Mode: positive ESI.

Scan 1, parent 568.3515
strong (>30%): 551.325 [C34H48O4P+ loss of NH3] 439.201 [C26H32O4P+ loss of C8H19N] 495.263 [C30H40O4P+ loss of C4H11N]
medium (5-30%): 383.139 [C22H24O4P+ loss of C12H27N] 327.078 [C18H16O4P+] 568.351 [C34H51NO4P+ precursor]
What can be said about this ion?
C34H51NO4P+; most likely C34H47O4P as [M+NH4]+. No structure assigned. tR 5.7 min.
Possible structures for C34H47O4P [M+NH4]+ (probability): 0.22 bis(2,4-ditert-butylphenyl) phenyl phosphate, CC(C)(C)c1ccc(OP(=O)(Oc2ccccc2)Oc2ccc(C(C)(C)C)cc2C(C)(C)C)c(C(C)(C)C)c1 | 0.12 CC(C)(C)c1ccc(OP(=O)(Oc2ccc(C(C)(C)C)cc2)Oc2ccc(C(C)(C)C)cc2C(C)(C)C)cc1 (in silico) | 0.66 something else

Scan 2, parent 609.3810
strong (>30%): 551.325 [C34H48O4P+ loss of C2H6N2] 439.201 [C26H32O4P+ loss of C10H22N2] 609.377 [C36H54N2O4P+ precursor] 495.264 [C30H40O4P+ loss of C6H14N2]
medium (5-30%): 383.139 [C22H24O4P+] 327.077 59.063 568.348
Best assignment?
Tentative composition C36H54N2O4P+. This ion alone may not settle the call. tR 5.7 min.

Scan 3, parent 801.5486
strong (>30%): 801.550 [C48H73N4O6+ precursor] 219.174 [C15H23O+]
medium (5-30%): 784.524 [C48H70N3O6+ loss of NH3]
Annotation?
Tentatively Irganox 3114, CC(C)(C)c1cc(Cn2c(=O)n(Cc3cc(C(C)(C)C)c(O)c(C(C)(C)C)c3)c(=O)n(Cc3cc(C(C)(C)C)c(O)c(C(C)(C)C)c3)c2=O)cc(C(C)(C)C)c1O (C48H69N3O6, [M+NH4]+). Class: Benzene and substituted derivatives. tR 5.8 min.
Possible structures for C48H69N3O6 [M+NH4]+ (probability): 0.65 Irganox 3114, CC(C)(C)c1cc(Cn2c(=O)n(Cc3cc(C(C)(C)C)c(O)c(C(C)(C)C)c3)c(=O)n(Cc3cc(C(C)(C)C)c(O)c(C(C)(C)C)c3)c2=O)cc(C(C)(C)C)c1O | 0.35 something else

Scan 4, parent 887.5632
strong (>30%): 830.567 [C45H83O11P+•] 852.548 [C47H81O11P+•]
medium (5-30%): 627.535 [C41H71O4+] 793.477 669.481 887.564 [C47H84O13P+ precursor]
Best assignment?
C47H84O13P+; most likely C47H83O13P as [M+H]+. No structure assigned. This scan alone may not settle the call. tR 5.9 min.

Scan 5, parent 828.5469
strong (>30%): 828.549 [C46H80NNaO8P+ precursor]
medium (5-30%): 645.483 769.475 [C43H71NaO8P+ loss of C3H9N] 806.567
weak (<5%): 184.074 623.500
Best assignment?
C46H80NNaO8P+; most likely C46H80NO8P as [M+Na]+. No structure assigned. tR 6.0 min.

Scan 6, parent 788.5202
strong (>30%): 768.551 647.502 [C43H67O4+ loss of C2H8NO4P]
medium (5-30%): 184.073 [C5H15NO4P+] 599.500 [C39H67O4+ loss of C6H8NO4P] 605.511 [C38H69O5+ loss of C7H6NO3P] 361.272 [C23H37O3+] 729.504 603.533 [C39H71O4+ loss of C6H4NO4P]
Identity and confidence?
Ion formula C45H75NO8P+; adduct and structure open. Class: Glycerophospholipids. tR 6.0 min.

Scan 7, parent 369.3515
strong (>30%): 369.351 [C27H45+ precursor]
medium (5-30%): 147.115 135.116 [C10H15+] 161.131 [C12H17+] 121.101 [C9H13+] 259.239 133.101 [C10H13+]
weak (<5%): 149.133 [C11H17+] 95.085 [C7H11+] 215.180 [C16H23+ loss of C11H22] 259.260 119.085 [C9H11+] 175.148 [C13H19+ loss of C14H26] 287.271
Best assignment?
Ion formula C27H45+; adduct and structure open. tR 6.1 min.

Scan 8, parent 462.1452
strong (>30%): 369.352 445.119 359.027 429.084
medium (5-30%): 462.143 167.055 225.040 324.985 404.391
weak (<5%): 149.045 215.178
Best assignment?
Likely siloxane background ion. tR 6.1 min.

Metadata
Source: Mus musculus
Study design: Mouse dams were fed control, Mediterranean or Western high-fat diets, with or without bisphenol A, before and during pregnancy and lactation. Offspring were weaned onto control diet and their plasma was profiled by untargeted LC-MS at 10 months. The study asks whether prenatal diet affects metabolic programming.
Preparation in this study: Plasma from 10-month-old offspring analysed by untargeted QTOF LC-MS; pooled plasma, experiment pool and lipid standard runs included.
Time: 10 months
Treatment: maternal control diet, no BPA
Material: plasma
Dataset: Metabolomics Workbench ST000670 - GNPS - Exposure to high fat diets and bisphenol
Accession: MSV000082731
